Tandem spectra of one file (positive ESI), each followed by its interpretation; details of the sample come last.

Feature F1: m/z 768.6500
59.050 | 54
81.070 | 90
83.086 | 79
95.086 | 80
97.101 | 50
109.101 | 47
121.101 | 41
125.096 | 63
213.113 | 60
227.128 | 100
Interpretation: Low-mass fragments fit 109.101 C8H13+, 97.101 C7H13+, 95.086 C7H11+, 83.086 C6H11+, 81.070 C6H9+, 59.050 C3H7O+. No formula scored well. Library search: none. RT = 6.3 min

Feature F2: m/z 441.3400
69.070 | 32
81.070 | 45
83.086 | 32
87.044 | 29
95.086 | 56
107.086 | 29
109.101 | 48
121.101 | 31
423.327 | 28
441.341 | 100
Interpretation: Low-mass fragments fit 109.101 C8H13+, 107.086 C8H11+, 95.086 C7H11+, 87.044 C4H7O2+, 83.086 C6H11+, 81.070 C6H9+, 69.070 C5H9+. No formula scored well. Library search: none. RT = 5.6 min

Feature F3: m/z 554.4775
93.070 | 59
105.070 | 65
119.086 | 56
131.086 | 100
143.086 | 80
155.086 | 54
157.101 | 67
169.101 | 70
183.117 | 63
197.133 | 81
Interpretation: Ion formula probably C33H64NO5+. This spectrum alone may not be enough to confirm it. Confidence 0.63. RT = 6.0 min.
Peak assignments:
197.133 C15H17+
183.117 C14H15+
169.101 C13H13+
157.101 C12H13+
155.086 C12H11+
143.086 C11H11+
131.086 C10H11+
119.086 C9H11+
105.070 C8H9+
93.070 C7H9+
Chance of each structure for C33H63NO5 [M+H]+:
CC(C)CCCCCCCCCCCC(=O)OC(CCCCCCCCCCC(C)C)CC(=O)NCC(=O)O (0.09)
Topostin B-553, CCCCCCCCCCCCCC(CC(=O)NCC(=O)O)OC(=O)CCCCCCCCCCCC(C)C (0.07)
something else (0.84)

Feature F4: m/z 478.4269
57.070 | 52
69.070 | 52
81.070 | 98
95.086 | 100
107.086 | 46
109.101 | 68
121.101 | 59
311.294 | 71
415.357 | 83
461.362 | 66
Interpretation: Low-mass fragments fit 109.101 C8H13+, 107.086 C8H11+, 95.086 C7H11+, 81.070 C6H9+, 69.070 C5H9+, 57.070 C4H9+. Candidate ion formulas, none certain: C30H56NO3+ 0.35. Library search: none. RT = 6.0 min

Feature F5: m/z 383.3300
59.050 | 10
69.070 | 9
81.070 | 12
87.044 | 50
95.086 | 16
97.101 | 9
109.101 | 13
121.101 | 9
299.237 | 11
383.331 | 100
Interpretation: Ion formula probably C27H43O+. Another ion of the same compound would help confirm this. Confidence 0.78. RT = 5.9 min.
Peak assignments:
383.331 C27H43O+ (precursor)
299.237 C21H31O+ (loss of C6H12)
109.101 C8H13+
97.101 C7H13+
95.086 C7H11+
81.070 C6H9+
69.070 C5H9+
59.050 C3H7O+

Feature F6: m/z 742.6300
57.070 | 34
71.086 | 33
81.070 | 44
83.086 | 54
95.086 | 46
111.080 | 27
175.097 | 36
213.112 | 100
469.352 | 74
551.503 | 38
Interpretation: Low-mass fragments fit 95.086 C7H11+, 83.086 C6H11+, 81.070 C6H9+, 71.086 C5H11+, 57.070 C4H9+. Candidate ion formulas, none certain: C42H84N3O7+ 0.08. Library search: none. RT = 6.2 min

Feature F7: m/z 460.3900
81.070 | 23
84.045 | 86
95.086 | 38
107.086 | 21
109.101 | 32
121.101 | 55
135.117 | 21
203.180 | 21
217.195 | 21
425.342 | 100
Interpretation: Low-mass fragments fit 135.117 C10H15+, 109.101 C8H13+, 107.086 C8H11+, 95.086 C7H11+, 84.045 C4H6NO+, 81.070 C6H9+. Candidate ion formulas, none certain: C28H50N3O2+ 0.28. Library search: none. RT = 5.9 min

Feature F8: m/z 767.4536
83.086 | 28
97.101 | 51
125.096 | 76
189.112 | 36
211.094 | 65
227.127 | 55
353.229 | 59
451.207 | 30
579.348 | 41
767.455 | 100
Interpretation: Ion formula probably C39H68NaO13+. Another ion of the same compound would help confirm this. Confidence 0.73. RT = 5.0 min.
Peak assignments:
767.455 C39H68NaO13+ (precursor)
579.348 C30H52NaO9+
227.127 C12H19O4+
211.094 C9H16NaO4+
189.112 C9H17O4+
125.096 C8H13O+
97.101 C7H13+
83.086 C6H11+

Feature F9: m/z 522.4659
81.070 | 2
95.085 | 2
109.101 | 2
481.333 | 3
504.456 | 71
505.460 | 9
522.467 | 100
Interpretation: Losses from the precursor: H2O to 504.456. Candidate ion formulas, none certain: C36H60NO+ 0.84. If right, neutral C36H59NO, [M+H]+. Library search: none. RT = 5.4 min

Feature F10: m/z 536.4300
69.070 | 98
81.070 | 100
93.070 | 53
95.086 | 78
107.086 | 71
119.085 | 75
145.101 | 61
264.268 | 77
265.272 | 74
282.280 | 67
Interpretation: Ion formula probably C32H58NO5+. This scan alone may not settle the call. Confidence 0.84. RT = 6.1 min.
Peak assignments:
282.280 C18H36NO+
264.268 C18H34N+
145.101 C11H13+
119.085 C9H11+
107.086 C8H11+
95.086 C7H11+
93.070 C7H9+
81.070 C6H9+
69.070 C5H9+

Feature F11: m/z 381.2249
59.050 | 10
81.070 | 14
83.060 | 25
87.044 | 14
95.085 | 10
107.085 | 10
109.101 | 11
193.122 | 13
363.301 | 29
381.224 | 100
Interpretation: Ion formula probably C21H33O6+. Another ion of the same compound would help confirm this. Confidence 0.66. RT = 4.7 min.
Peak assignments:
381.224 C21H33O6+ (precursor)
193.122 C12H17O2+
109.101 C8H13+
107.085 C8H11+
95.085 C7H11+
87.044 C4H7O2+
81.070 C6H9+
59.050 C3H7O+

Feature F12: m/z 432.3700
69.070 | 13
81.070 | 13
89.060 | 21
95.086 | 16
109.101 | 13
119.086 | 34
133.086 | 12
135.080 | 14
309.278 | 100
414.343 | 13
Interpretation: Composition C24H50NO5+; not identified further. Class: Fatty Acyls. Confidence 0.99. RT = 5.8 min.
Peak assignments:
135.080 C9H11O+
119.086 C9H11+
109.101 C8H13+
95.086 C7H11+
81.070 C6H9+
69.070 C5H9+

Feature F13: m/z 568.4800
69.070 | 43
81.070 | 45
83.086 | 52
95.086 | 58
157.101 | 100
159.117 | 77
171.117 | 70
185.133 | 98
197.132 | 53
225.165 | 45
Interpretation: Low-mass fragments fit 171.117 C13H15+, 159.117 C12H15+, 157.101 C12H13+, 95.086 C7H11+, 83.086 C6H11+, 81.070 C6H9+, 69.070 C5H9+. No formula scored well. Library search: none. RT = 6.4 min

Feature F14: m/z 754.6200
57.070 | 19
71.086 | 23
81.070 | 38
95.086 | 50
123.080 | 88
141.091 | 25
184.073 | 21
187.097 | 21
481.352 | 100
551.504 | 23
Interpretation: Low-mass fragments fit 95.086 C7H11+, 81.070 C6H9+, 71.086 C5H11+, 57.070 C4H9+. Candidate ion formulas, none certain: C44H84NO8+ 0.48. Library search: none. RT = 6.1 min

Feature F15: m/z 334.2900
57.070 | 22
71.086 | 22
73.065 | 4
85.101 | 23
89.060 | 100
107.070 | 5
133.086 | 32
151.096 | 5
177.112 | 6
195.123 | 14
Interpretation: Low-mass fragments fit 89.060 C4H9O2+, 85.101 C6H13+, 71.086 C5H11+, 57.070 C4H9+. No formula scored well. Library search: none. RT = 5.2 min

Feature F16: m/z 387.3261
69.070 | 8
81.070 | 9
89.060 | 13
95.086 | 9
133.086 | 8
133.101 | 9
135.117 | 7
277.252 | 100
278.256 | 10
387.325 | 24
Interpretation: Candidate ion formulas, none certain: C26H43O2+ 0.90. Under C26H43O2+: main product ions: 277.252 C19H33O+, 135.117 C10H15+, 95.086 C7H11+, 81.070 C6H9+, 69.070 C5H9+. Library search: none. RT = 5.9 min

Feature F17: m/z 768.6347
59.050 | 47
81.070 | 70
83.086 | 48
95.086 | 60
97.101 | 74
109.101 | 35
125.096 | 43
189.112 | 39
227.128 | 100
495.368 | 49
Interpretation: Low-mass fragments fit 109.101 C8H13+, 97.101 C7H13+, 95.086 C7H11+, 83.086 C6H11+, 81.070 C6H9+, 59.050 C3H7O+. No formula scored well. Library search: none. RT = 6.5 min

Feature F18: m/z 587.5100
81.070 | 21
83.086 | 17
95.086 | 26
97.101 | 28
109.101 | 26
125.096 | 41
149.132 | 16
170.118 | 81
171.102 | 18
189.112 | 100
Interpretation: Low-mass fragments fit 149.132 C11H17+, 109.101 C8H13+, 97.101 C7H13+, 95.086 C7H11+, 83.086 C6H11+, 81.070 C6H9+. Candidate ion formulas, none certain: C32H67N4O5+ 0.15. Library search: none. RT = 6.2 min

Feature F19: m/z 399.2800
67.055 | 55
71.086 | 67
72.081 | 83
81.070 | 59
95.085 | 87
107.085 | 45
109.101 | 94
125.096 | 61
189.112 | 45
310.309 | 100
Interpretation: Low-mass fragments fit 109.101 C8H13+, 107.085 C8H11+, 95.085 C7H11+, 81.070 C6H9+, 72.081 C4H10N+, 71.086 C5H11+, 67.055 C5H7+. No formula scored well. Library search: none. RT = 4.7 min

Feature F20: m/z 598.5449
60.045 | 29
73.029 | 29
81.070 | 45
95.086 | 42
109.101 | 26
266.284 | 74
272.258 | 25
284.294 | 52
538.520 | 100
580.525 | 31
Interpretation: Probably Cer 36:1;O4, C36H71NO5, as [M+H]+. Confidence 0.80. RT = 6.1 min.
Peak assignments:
538.520 C34H68NO3+ (loss of C2H4O2)
284.294 C18H38NO+
272.258 C16H34NO2+
266.284 C18H36N+
109.101 C8H13+
95.086 C7H11+
81.070 C6H9+
73.029 C3H5O2+
60.045 C2H6NO+

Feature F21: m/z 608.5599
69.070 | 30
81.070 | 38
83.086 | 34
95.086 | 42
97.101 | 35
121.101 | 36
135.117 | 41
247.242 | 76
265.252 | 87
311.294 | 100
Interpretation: Likely formula C38H70O4 ([M+NH4]+, ion C38H74NO4+). Confidence 0.99. RT = 5.8 min.
Peak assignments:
311.294 C20H39O2+
265.252 C18H33O+
247.242 C18H31+
135.117 C10H15+
97.101 C7H13+
95.086 C7H11+
83.086 C6H11+
81.070 C6H9+
69.070 C5H9+
Chance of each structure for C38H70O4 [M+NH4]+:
Polyoxyethylene dioleate, CCCCCCCCC=CCCCCCCCC(=O)OCCOC(=O)CCCCCCCC=CCCCCCCCC (0.21)
1-[(Z)-octadec-9-enoyl]oxyethyl (Z)-octadec-9-enoate, CCCCCCCCC=CCCCCCCCC(=O)OC(C)OC(=O)CCCCCCCC=CCCCCCCCC (0.17)
something else (0.62)

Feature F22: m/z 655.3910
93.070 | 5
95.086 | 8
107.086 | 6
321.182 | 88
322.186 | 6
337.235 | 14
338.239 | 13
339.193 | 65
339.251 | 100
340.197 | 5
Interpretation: Ion formula probably C40H56NaO6+. This scan alone may not settle the call. Confidence 0.71. RT = 5.0 min.
Peak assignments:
337.235 C18H34NaO4+
321.182 C20H26NaO2+
107.086 C8H11+
95.086 C7H11+
93.070 C7H9+

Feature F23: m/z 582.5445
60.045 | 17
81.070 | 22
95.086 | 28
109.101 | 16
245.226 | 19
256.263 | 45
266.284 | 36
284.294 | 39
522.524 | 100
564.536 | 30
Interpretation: Composition C36H72NO4+; not identified further. This scan alone may not settle the call. Confidence 0.96. RT = 6.5 min.
Peak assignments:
564.536 C36H70NO3+ (loss of H2O)
522.524 C34H68NO2+ (loss of C2H4O2)
284.294 C18H38NO+
266.284 C18H36N+
256.263 C16H34NO+
245.226 C18H29+
109.101 C8H13+
95.086 C7H11+
81.070 C6H9+

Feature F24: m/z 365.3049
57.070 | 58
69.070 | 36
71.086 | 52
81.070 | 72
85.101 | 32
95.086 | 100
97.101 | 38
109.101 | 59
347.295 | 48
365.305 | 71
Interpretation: Tentatively the lipid MG 20:2 (C23H42O4, [M+H-H2O]+). Confidence 0.67. RT = 5.6 min.
Peak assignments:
365.305 C23H41O3+ (precursor)
347.295 C23H39O2+ (loss of H2O)
109.101 C8H13+
97.101 C7H13+
95.086 C7H11+
85.101 C6H13+
81.070 C6H9+
71.086 C5H11+
69.070 C5H9+
57.070 C4H9+

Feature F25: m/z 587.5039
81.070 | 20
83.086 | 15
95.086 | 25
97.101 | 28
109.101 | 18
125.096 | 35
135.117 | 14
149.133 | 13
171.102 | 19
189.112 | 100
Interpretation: Ion formula probably C38H67O4+. Confidence 0.78. RT = 6.0 min.
Peak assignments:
189.112 C9H17O4+
171.102 C9H15O3+
149.133 C11H17+
135.117 C10H15+
125.096 C8H13O+
109.101 C8H13+
97.101 C7H13+
95.086 C7H11+
83.086 C6H11+
81.070 C6H9+

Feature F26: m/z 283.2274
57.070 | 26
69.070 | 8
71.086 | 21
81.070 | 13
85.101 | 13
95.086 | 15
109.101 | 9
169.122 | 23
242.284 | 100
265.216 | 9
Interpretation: Composition C17H31O3+; not identified further. This scan alone may not settle the call. Confidence 0.94. RT = 5.3 min.
Peak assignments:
265.216 C17H29O2+ (loss of H2O)
169.122 C10H17O2+
109.101 C8H13+
95.086 C7H11+
85.101 C6H13+
81.070 C6H9+
71.086 C5H11+
69.070 C5H9+
57.070 C4H9+

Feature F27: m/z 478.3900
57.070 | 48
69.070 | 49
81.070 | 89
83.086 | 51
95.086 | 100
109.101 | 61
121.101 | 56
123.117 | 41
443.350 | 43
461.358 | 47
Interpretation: Ion formula probably C29H52NO4+. This scan alone may not settle the call. Confidence 0.66. RT = 5.9 min.
Peak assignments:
443.350 C29H47O3+ (loss of H2O + NH3)
123.117 C9H15+
109.101 C8H13+
95.086 C7H11+
83.086 C6H11+
81.070 C6H9+
69.070 C5H9+
57.070 C4H9+

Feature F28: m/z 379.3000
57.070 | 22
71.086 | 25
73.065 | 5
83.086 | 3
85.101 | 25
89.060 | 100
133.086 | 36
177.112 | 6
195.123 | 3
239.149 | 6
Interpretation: Low-mass fragments fit 89.060 C4H9O2+, 85.101 C6H13+, 71.086 C5H11+, 57.070 C4H9+. No formula scored well. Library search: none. RT = 5.2 min

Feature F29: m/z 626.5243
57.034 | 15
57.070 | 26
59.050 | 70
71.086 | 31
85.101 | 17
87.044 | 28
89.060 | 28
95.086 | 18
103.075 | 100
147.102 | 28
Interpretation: Low-mass fragments fit 95.086 C7H11+, 89.060 C4H9O2+, 87.044 C4H7O2+, 85.101 C6H13+, 71.086 C5H11+, 59.050 C3H7O+, 57.070 C4H9+, 57.034 C3H5O+. Candidate ion formulas, none certain: C37H73NO4P+ 0.08. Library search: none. RT = 6.1 min

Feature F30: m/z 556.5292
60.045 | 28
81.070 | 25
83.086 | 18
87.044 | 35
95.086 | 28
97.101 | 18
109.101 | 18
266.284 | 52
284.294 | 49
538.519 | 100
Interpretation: Likely formula C34H69NO4 ([M+H]+, ion C34H70NO4+). Confidence 0.98. RT = 5.6 min.
Peak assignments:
538.519 C34H68NO3+ (loss of H2O)
284.294 C18H38NO+
266.284 C18H36N+
109.101 C8H13+
97.101 C7H13+
95.086 C7H11+
87.044 C4H7O2+
83.086 C6H11+
81.070 C6H9+
60.045 C2H6NO+

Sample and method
Source: Homo sapiens
MS platform: Q Exactive
Clinical group: healthy
Extract: ethanol-water (9:1)
Method: C18 positive ESI, Q Exactive
Material: anal region
Dataset: Amerindians UrbanizationGradient
Tags: feces, urine, skin, urban
